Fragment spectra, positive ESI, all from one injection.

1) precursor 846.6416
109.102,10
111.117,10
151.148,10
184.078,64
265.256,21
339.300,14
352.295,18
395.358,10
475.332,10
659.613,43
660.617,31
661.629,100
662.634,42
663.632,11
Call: Small ions: 151.148 C11H19+, 111.117 C8H15+, 109.102 C8H13+. Retention time: 732 s.

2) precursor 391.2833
121.025,5
126.968,5
149.022,100 (C8H5O3+)
150.026,9
167.033,5 (C8H7O4+)
175.149,6 (C13H19+)
184.072,30
199.025,5
251.956,5
264.267,28
265.276,5
313.221,6
340.360,5
389.245,5
Call: Ion C24H39O4+, likely [M+H]+ of C24H38O4; structure open. Likely class: Benzene and substituted derivatives. Confidence 0.90. Retention time: 673 s.
Candidates for C24H38O4 [M+H]+, with the chance of each: 2-O-octan-3-yl 1-O-octyl benzene-1,2-dicarboxylate, CCCCCCCCOC(=O)c1ccccc1C(=O)OC(CC)CCCCC: 14%; 2-hexadecoxycarbonylbenzoic acid, CCCCCCCCCCCCCCCCOC(=O)c1ccccc1C(=O)O: 6%; Dioctyl Phthalate, CCCCCCCCOC(=O)c1ccccc1C(=O)OCCCCCCCC: 5%; something else: 75%

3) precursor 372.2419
229.918,1
237.150,1
251.152,2 (C17H19N2+)
252.158,1
297.985,1
310.347,1
313.211,1
328.188,1
329.198,1 (C23H25N2+ loss of C2H5N)
356.211,16 (C24H26N3+ loss of CH4)
357.216,7
358.221,2
360.188,1
372.243,100 (precursor)
Call: The ion is C25H30N3+. A better scan would help confirm this. Confidence 0.98. Retention time: 301 s.

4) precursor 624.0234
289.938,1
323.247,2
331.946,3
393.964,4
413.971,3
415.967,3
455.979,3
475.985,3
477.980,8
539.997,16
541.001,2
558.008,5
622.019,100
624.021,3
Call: Likely inorganic or metal-containing ion. A better scan would help confirm this. Confidence 0.78. Retention time: 426 s.

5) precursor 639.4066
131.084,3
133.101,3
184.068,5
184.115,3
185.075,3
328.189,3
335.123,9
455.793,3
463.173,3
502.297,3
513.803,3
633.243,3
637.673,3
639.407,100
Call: Ion formula probably C33H60NaO10+. A better scan would help confirm this. Retention time: 403 s.

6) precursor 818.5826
98.986,5
124.996,7
155.015,6
184.071,100
185.074,8
265.244,5
352.281,5 (C21H38NO3+)
376.282,7 (C23H38NO3+)
382.337,6
629.547,10 (C41H73O4+)
630.553,16 (C37H77NO4P+)
631.554,24
633.576,40
634.576,21 (C40H76NO4+)
Call: Ion formula probably C44H85NO10P+. Confidence 0.57. Retention time: 742 s.

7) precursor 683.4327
104.107,5
110.068,9
179.068,5 (C8H12NaO3+)
179.122,5
215.050,4
249.207,5 (C13H29O4+)
253.102,22
285.166,4 (C13H26NaO5+)
355.232,5 (C16H35O8+)
426.329,5
547.631,4
597.327,7 (C29H50NaO11+ loss of C6H14)
622.031,10
683.431,100 (precursor)
Call: Ion C35H64NaO11+, likely [M+Na]+ of C35H64O11; structure open. Another ion of the same compound would help confirm this. Confidence 0.70. Retention time: 401 s.

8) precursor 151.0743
91.007,6
91.053,69 (C7H7+ loss of C2H4O2)
92.058,12
103.053,43 (C8H7+ loss of CH4O2)
104.058,5
105.046,5
105.069,100 (C8H9+ loss of CH2O2)
106.073,37
107.059,4
107.083,25
108.083,4
123.081,5 (C8H11O+ loss of CO)
133.063,14
134.066,6
Call: Ion formula probably C9H11O2+. A better scan would help confirm this. Confidence 0.77. Retention time: 207 s.

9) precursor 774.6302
136.122,5
138.057,6
155.906,5
161.132,6 (C12H17+)
166.061,5 (C5H13NO3P+)
184.072,100 (C5H15NO4P+)
185.074,20
339.290,13 (C21H39O3+)
575.496,6
591.526,13
632.574,8 (C37H79NO4P+)
633.580,11 (C41H77O4+)
634.577,6 (C40H76NO4+)
662.492,5
Call: A weak lead: PC O-36:1, C44H88NO7P, [M+H]+. Confidence 0.57. Retention time: 745 s.

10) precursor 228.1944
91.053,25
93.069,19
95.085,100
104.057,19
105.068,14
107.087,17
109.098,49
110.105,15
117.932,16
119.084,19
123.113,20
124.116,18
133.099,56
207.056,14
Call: Ion formula probably C13H26NO2+. Much of the strong signal is not assigned to this ion. Retention time: 231 s.

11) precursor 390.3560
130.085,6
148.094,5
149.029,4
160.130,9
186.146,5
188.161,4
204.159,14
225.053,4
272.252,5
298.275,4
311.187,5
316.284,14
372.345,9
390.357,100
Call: Ion formula probably C22H48NO4+. Retention time: 367 s.

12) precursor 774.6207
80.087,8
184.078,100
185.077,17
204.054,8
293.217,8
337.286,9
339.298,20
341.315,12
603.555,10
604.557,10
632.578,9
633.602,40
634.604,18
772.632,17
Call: Precursor loses C2H8NO4P to 633.602. Retention time: 649 s.

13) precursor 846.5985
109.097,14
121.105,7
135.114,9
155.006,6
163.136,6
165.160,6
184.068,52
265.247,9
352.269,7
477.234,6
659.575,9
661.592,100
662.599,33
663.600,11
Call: Ion formula probably C49H85NO8P+. Likely class: Glycerophospholipids. Confidence 0.81. Retention time: 605 s.

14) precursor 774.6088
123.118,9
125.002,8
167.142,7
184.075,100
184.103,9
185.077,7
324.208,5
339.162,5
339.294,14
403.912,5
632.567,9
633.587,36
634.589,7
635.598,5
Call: Precursor loses C2H8NO4P to 633.587. Small ions: 123.118 C9H15+. Retention time: 650 s.

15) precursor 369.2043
86.031,9
95.083,12
103.053,12 (C8H7+)
107.086,15 (C8H11+)
109.099,15
115.050,9
119.084,100 (C9H11+)
120.086,12
133.064,28 (C9H9O+)
134.066,8
135.082,20
137.092,16
159.117,13 (C12H15+)
327.225,13
Call: Ion formula probably C23H29O4+. Confidence 0.54. Retention time: 438 s.

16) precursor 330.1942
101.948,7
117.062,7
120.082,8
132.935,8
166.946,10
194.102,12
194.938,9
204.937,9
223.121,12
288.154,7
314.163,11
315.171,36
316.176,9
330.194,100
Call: Tentatively new fuchsin free base, CC1=CC(=C(c2ccc(N)c(C)c2)c2ccc(N)c(C)c2)C=CC1=N (C22H23N3, [M+H]+). Retention time: 233 s.

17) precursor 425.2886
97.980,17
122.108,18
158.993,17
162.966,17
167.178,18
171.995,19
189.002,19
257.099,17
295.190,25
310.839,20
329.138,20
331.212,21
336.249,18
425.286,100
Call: Ion formula probably C24H41O6+. Much of the strong signal is not assigned to this ion. Retention time: 540 s.

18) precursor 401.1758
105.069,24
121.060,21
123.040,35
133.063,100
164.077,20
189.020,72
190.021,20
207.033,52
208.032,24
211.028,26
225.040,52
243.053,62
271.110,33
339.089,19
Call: Unassigned. Retention time: 206 s.

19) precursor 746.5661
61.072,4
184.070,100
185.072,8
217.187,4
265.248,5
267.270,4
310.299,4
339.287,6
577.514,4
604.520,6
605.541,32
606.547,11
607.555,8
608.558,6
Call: The ion is C41H81NO8P+. Retention time: 631 s.

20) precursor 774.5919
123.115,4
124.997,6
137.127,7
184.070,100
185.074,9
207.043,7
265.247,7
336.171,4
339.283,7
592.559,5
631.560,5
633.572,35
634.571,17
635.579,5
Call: Ion formula probably C43H85NO8P+. A better scan would help confirm this. Retention time: 680 s.

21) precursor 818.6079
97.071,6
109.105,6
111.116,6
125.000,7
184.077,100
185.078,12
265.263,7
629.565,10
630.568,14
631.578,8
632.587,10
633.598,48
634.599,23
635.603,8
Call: Ion formula probably C48H85NO7P+. Retention time: 741 s.

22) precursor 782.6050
146.982,6
150.147,6
163.153,6
184.077,100 (C12H10NO+)
185.079,6
264.268,6 (C18H34N+)
269.256,5
294.319,11
361.281,14
363.299,11 (C20H44O3P+)
364.293,10
389.314,11 (C22H46O3P+)
393.347,7
643.620,6
Call: Ion formula probably C45H85NO7P+. Retention time: 710 s.

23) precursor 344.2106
181.936,1
187.924,1
222.121,2
223.119,2
237.139,6 (C16H17N2+)
238.140,1
245.119,1
259.132,1
287.153,2 (C20H19N2+ loss of C3H7N)
298.885,1
328.180,16 (C22H22N3+ loss of CH4)
329.186,11
330.190,1
344.211,100 (precursor)
Call: Ion C23H26N3+, likely [M+H]+ of C23H25N3; structure open. Confidence 0.81. Retention time: 252 s.
Candidates for C23H25N3 [M+H]+, with the chance of each: Methyl violet 2B free base, CN(C)c1ccc(C(=C2C=CC(=N)C=C2)c2ccc(N(C)C)cc2)cc1: 38%; something else: 62%

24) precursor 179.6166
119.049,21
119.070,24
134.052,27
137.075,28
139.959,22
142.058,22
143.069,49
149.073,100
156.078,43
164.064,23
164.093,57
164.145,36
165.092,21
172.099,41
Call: Unknown. Retention time: 278 s.

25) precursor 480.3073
109.103,24
184.072,16 (C5H15NO4P+)
191.145,13
223.138,10
228.233,10 (C14H30NO+)
239.144,11 (C17H19O+)
335.097,10
339.288,100 (C21H39O3+)
340.291,23
343.184,13
345.153,11
389.027,11
406.193,13
439.180,12
Call: Ion formula probably C23H47NO7P+. Likely class: Glycerophospholipids. Confidence 0.86. Retention time: 358 s.

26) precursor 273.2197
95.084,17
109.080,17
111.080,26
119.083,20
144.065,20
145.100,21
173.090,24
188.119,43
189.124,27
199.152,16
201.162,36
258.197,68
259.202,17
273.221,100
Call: Ion formula probably C19H29O+. Much of the strong signal is not assigned to this ion. Retention time: 488 s.

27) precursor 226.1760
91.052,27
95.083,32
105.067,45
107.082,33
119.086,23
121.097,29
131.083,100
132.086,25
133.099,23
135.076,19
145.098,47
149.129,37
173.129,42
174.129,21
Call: No confident match or formula. Retention time: 549 s.

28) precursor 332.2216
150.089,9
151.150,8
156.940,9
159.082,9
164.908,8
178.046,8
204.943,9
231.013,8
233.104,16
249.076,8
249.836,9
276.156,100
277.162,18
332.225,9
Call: Ion formula probably C20H30NO3+. Much of the strong signal is not assigned to this ion. Retention time: 373 s.

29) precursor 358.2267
161.129,1
222.115,1
236.126,1
237.138,3 (C16H17N2+)
251.152,1 (C17H19N2+)
270.122,1
314.175,1
315.181,1
342.195,16 (C23H24N3+ loss of CH4)
342.253,1
343.200,10
344.203,1
356.352,1
358.227,100 (precursor)
Call: The ion is C24H28N3+. A better scan would help confirm this. Confidence 0.93. Retention time: 276 s.
Candidates, with the chance of each: CNc1ccc(C(=C2C=CC(=[N+](C)C)C=C2)c2ccc(N(C)C)cc2)cc1 as [M]+: 30%; 4-[2,2-bis[4-(dimethylamino)phenyl]ethenyl]aniline, CN(C)c1ccc(C(=Cc2ccc(N)cc2)c2ccc(N(C)C)cc2)cc1 as [M+H]+: 3%; something else: 67%

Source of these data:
Sample origin: Homo sapiens
Instrument: maXis
Sample metadata: method: organic extract, maXis; material: gastrointestinal mucosal biopsy or stool
Project: Human dataset
MassIVE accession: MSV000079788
